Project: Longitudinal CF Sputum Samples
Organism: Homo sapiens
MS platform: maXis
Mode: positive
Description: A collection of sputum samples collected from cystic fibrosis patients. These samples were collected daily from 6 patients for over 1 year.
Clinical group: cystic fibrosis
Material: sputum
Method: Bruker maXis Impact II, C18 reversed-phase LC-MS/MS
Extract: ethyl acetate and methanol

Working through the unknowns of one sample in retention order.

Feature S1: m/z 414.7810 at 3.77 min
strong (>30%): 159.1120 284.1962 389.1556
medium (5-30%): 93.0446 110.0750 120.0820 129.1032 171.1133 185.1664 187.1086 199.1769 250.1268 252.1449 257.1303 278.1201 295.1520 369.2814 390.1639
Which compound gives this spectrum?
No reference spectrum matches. No formula scored well. Small ions: 93.0446 C5H5N2+.

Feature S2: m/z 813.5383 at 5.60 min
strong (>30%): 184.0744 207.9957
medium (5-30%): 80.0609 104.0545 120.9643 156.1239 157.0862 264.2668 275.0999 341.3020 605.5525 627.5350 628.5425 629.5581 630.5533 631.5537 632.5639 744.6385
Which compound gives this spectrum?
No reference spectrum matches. No formula scored well. Small ions: 157.0862 C8H13O3+, 156.1239 C6H14N5+.

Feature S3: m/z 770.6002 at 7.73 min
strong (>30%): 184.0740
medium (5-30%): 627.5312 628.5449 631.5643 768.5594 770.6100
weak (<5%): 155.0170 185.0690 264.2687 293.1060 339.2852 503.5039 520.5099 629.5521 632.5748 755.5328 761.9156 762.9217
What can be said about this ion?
Tentative composition C42H86NNaO7P+. This ion alone may not settle the call.

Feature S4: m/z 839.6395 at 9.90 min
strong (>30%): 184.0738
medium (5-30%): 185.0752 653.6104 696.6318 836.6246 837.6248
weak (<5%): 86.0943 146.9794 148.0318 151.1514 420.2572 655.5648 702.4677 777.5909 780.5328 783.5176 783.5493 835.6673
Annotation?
Tentative composition C44H90N2O10P+. The selected precursor is its M+2 isotope peak.

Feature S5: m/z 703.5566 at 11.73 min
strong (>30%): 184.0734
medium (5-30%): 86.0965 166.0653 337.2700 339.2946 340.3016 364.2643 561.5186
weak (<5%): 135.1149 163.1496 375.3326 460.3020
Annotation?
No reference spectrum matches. No formula scored well. Small ions: 166.0653 C12H8N+, 86.0965 C5H12N+.

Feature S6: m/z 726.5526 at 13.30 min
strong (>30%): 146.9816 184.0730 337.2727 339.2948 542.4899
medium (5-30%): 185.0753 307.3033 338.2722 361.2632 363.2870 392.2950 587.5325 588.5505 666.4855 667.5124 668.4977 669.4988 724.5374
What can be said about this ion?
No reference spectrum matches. No formula scored well.

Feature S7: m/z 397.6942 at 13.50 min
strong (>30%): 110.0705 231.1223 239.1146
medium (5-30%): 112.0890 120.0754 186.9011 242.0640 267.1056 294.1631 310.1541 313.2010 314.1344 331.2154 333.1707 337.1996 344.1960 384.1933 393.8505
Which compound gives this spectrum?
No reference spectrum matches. No formula scored well. Small ions: 110.0705 C5H8N3+. Often a marker: 110.0705 (histidine immonium); isomers are possible.
